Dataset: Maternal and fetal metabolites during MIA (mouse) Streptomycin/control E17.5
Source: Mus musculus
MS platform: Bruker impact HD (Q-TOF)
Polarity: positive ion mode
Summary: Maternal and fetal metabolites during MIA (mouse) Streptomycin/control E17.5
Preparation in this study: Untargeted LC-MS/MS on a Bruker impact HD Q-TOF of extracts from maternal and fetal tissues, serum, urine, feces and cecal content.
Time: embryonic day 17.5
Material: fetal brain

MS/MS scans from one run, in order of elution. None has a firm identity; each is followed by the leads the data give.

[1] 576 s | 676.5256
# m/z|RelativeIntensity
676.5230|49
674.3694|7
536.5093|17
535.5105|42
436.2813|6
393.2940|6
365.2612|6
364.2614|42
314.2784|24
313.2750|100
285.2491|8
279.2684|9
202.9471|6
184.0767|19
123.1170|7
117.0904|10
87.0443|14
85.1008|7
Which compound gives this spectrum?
Tentative composition C37H75NO7P+. Confidence 0.80.
Fragment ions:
  536.5093 C34H66NO3+ loss of C3H9O4P
  535.5105 C35H67O3+ loss of C2H8NO4P
  364.2614 C18H39NO4P+
  313.2750 C19H37O3+
  279.2684 C19H35O+
  184.0767 C12H10NO+
  123.1170 C9H15+
  117.0904 C6H13O2+
  87.0443 C4H7O2+
  85.1008 C6H13+

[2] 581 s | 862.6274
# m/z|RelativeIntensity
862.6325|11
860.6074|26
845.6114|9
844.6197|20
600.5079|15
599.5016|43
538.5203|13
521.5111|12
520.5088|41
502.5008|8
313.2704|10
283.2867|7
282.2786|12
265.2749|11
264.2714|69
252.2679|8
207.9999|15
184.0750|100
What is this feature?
Neutral losses: H2O to 844.6197, C12H20O10 to 538.5203.

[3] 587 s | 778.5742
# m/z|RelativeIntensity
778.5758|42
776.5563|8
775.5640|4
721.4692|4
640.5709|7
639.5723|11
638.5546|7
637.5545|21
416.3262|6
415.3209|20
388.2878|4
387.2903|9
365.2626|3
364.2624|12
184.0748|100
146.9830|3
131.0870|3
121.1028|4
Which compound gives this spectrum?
Tentative composition C45H81NO7P+. Confidence 0.82.
Fragment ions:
  778.5758 C45H81NO7P+ (precursor)
  640.5709 C42H74NO3+ loss of C3H7O4P
  415.3209 C27H43O3+
  387.2903 C25H39O3+
  364.2624 C18H39NO4P+
  184.0748 C5H15NO4P+

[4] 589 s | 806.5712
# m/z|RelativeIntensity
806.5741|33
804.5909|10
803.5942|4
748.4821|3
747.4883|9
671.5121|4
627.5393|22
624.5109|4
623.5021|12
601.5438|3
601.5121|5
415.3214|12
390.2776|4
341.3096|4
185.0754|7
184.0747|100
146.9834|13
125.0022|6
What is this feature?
C46H81NO8P+; most likely C46H80NO8P as [M+H]+. No structure assigned. Confidence 0.83.
Fragment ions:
  806.5741 C46H81NO8P+ (precursor)
  627.5393 C41H71O4+ loss of C5H10NO4P
  415.3214 C27H43O3+
  341.3096 C21H41O3+
  184.0747 C5H15NO4P+
  125.0022 C2H6O4P+

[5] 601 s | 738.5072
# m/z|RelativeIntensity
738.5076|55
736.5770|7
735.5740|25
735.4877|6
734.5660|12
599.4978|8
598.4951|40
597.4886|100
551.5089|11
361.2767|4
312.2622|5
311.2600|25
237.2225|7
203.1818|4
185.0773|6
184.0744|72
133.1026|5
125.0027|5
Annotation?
The ion is C41H73NO8P+. Confidence 1.00.
Fragment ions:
  738.5076 C41H73NO8P+ (precursor)
  598.4951 C35H69NO4P+ loss of C6H4O4
  551.5089 C35H67O4+ loss of C6H6NO4P
  311.2600 C19H35O3+
  237.2225 C16H29O+
  203.1818 C15H23+
  184.0744 C5H15NO4P+
  133.1026 C10H13+

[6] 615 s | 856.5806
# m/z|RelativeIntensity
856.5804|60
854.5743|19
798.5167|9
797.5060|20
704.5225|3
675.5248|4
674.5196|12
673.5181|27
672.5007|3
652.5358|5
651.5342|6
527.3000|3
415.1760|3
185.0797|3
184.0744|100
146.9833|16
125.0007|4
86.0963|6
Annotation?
The ion is C48H84NNaO8P+. This scan alone may not settle the call. Confidence 0.93.
Fragment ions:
  856.5804 C48H84NNaO8P+ (precursor)
  798.5167 C44H74NNaO8P+ loss of C4H10
  146.9833 C2H5NaO4P+
  86.0963 C5H12N+

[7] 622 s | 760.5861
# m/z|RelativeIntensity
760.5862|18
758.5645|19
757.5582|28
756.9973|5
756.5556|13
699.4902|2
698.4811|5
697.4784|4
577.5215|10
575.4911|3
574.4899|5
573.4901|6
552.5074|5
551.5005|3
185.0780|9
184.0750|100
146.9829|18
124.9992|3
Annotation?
Likely the lipid PC 34:1 (C42H82NO8P, [M+H]+). This scan alone may not settle the call. Confidence 0.80.
Fragment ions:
  760.5862 C42H83NO8P+ (precursor)
  577.5215 C37H69O4+ loss of C5H14NO4P
  184.0750 C5H15NO4P+

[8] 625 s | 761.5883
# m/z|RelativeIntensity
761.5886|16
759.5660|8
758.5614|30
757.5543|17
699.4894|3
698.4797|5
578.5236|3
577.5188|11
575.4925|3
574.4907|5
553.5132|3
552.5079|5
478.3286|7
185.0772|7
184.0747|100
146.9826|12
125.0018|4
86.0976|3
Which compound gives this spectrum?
Likely the lipid PC 34:1 (C42H82NO8P, [M+H]+). The selected precursor is its M+1 isotope peak. Confidence 0.72.

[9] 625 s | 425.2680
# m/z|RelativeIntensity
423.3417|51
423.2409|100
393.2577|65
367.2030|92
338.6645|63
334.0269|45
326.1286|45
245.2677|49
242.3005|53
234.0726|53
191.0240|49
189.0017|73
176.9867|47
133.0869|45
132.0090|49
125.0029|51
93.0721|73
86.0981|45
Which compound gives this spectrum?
By mass alone: 86.0981 C5H12N+.

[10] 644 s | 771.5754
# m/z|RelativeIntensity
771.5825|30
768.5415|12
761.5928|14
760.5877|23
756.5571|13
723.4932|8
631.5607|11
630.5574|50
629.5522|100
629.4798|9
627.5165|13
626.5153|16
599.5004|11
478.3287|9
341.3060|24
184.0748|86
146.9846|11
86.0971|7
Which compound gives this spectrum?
Tentative composition C43H81NO8P+. Class: Glycerophospholipids. The selected precursor is its M+1 isotope peak. Confidence 0.86.

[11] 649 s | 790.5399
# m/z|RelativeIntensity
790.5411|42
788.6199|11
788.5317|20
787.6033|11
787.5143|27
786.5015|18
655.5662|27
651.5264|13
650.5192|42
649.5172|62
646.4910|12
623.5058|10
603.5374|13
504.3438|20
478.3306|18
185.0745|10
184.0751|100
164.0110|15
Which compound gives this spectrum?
Tentative composition C45H77NO8P+. Confidence 0.77.
Fragment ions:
  790.5411 C45H77NO8P+ (precursor)
  603.5374 C39H71O4+ loss of C6H6NO4P
  184.0751 C5H15NO4P+
  164.0110 C4H7NO4P+

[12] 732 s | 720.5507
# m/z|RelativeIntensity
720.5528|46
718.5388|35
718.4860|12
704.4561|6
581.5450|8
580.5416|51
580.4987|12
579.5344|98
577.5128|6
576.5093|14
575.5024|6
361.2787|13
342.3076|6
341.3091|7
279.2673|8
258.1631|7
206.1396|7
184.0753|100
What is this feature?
Tentative composition C39H79NO8P+. Confidence 0.83.
Fragment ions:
  720.5528 C39H79NO8P+ (precursor)
  580.4987 C35H66NO5+ loss of C4H13O3P
  341.3091 C21H41O3+
  206.1396 C9H20NO4+
  184.0753 C5H15NO4P+

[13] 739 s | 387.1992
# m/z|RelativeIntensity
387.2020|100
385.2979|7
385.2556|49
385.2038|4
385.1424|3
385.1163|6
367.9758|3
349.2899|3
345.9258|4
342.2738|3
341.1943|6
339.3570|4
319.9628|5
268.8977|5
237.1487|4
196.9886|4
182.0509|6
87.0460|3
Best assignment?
Neutral losses: CH2O2 to 341.1943. By mass alone: 87.0460 C4H7O2+.

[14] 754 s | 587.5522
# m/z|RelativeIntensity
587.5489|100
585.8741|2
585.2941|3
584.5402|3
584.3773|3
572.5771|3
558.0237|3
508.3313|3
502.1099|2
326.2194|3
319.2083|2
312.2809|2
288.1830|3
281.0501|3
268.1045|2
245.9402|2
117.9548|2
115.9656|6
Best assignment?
Tentative composition C36H72N2NaO2+. This ion alone may not settle the call.

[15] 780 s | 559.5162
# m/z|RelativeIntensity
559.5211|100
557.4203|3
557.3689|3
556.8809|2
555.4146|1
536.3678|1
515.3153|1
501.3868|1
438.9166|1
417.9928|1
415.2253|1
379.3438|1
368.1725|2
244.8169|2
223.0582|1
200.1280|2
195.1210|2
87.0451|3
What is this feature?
Tentative composition C34H68N2NaO2+. This ion alone may not settle the call.
